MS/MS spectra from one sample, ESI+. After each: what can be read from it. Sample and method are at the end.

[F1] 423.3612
41.0384|22 C3H5+; 43.0177|38 C2H3O+; 57.0694|45 C4H9+; 81.0690|92 C6H9+
93.0708|33; 95.0847|89 C7H11+; 97.1009|53 C7H13+; 105.0685|29
107.0853|86 C8H11+; 109.1011|47 C8H13+; 117.0706|23; 119.0850|24 C9H11+
121.0996|21; 135.1154|27 C10H15+; 137.1347|22; 149.1324|100 C11H17+
159.1155|47 C12H15+; 161.1302|31
What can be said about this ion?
Best ion formula, uncertain: C30H47O+. Confidence 0.67. RT = 848 s

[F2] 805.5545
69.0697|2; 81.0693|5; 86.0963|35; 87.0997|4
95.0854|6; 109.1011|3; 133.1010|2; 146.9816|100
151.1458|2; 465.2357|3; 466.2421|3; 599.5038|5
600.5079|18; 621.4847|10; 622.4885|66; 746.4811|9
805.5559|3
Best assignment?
A weak lead: PC 36:4, C44H80NO8P, [M+Na]+. The selected precursor is its M+1 isotope peak. Confidence 0.55. RT = 899 s

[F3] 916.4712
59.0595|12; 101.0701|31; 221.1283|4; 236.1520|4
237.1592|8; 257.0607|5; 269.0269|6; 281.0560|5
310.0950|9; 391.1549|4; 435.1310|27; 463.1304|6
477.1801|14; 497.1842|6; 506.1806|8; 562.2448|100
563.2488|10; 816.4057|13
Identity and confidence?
Low-mass fragments fit 101.0701 C4H9N2O+, 59.0595 C2H7N2+. No formula scored well. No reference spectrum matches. RT = 1003 s

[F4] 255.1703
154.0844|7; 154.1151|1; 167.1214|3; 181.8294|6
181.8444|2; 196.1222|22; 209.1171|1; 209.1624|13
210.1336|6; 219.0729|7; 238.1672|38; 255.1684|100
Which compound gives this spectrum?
Composition C13H23N2O3+; not identified further. This scan alone may not settle the call. RT = 857 s

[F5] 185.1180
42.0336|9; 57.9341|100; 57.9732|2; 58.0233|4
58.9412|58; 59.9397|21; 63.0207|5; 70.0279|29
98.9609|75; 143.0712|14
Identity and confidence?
Neutral losses: C3H6 to 143.0712. No formula scored well. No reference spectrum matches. RT = 853 s

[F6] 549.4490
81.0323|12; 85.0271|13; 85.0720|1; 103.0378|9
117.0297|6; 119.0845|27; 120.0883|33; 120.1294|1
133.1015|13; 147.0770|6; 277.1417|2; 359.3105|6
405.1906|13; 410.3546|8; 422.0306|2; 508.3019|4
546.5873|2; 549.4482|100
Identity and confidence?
Best ion formula, uncertain: C32H62NaO5+. This ion alone may not settle the call. RT = 838 s

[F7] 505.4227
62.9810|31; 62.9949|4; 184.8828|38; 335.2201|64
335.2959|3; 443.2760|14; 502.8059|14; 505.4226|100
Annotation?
Composition C30H58NaO4+; not identified further. This ion alone may not settle the call. RT = 861 s

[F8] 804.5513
67.0540|4 C5H7+; 81.0692|4 C6H9+; 86.0958|35 C5H12N+; 95.0854|3
146.9813|100 C2H5NaO4P+; 263.2368|3; 465.2361|7 C23H39NaO6P+; 599.5031|24 C39H67O4+
621.4861|74; 622.4891|5; 745.4773|12 C41H71NaO8P+ (C3H9N lost); 804.5535|3 C44H80NNaO8P+ precursor
Which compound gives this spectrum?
A weak lead: PC 36:4, C44H80NO8P, [M+Na]+. Confidence 0.59. RT = 901 s

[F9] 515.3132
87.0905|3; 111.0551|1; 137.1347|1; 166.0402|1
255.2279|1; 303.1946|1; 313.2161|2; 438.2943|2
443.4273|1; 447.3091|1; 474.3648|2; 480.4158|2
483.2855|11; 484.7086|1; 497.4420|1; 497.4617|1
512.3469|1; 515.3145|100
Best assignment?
Neutral losses: CH4O to 483.2855. Low-mass fragments fit 111.0551 C5H7N2O+. No formula scored well. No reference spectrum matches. RT = 791 s

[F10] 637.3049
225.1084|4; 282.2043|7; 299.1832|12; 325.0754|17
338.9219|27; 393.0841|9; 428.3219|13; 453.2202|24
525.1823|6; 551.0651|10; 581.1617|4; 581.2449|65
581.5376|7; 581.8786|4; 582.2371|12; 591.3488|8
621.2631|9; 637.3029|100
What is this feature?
Best ion formula, uncertain: C33H51O8P2+. This scan alone may not settle the call. RT = 819 s

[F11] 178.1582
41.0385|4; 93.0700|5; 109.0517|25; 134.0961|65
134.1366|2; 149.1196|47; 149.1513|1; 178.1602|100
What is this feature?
Low-mass fragments fit 134.0961 C9H12N+, 93.0700 C7H9+, 41.0385 C3H5+. No formula scored well. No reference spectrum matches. RT = 960 s

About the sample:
Organism or sample type: Aspergillus section Flavi
Acquired on: Agilent Quadrupole Time-of-Flight LC/MS
This injection: time: 7 days; medium: Czapek yeast agar (CYA); extract: isopropanol:ethyl acetate (1:3) with 1% formic acid; material: agar culture plugs
Study: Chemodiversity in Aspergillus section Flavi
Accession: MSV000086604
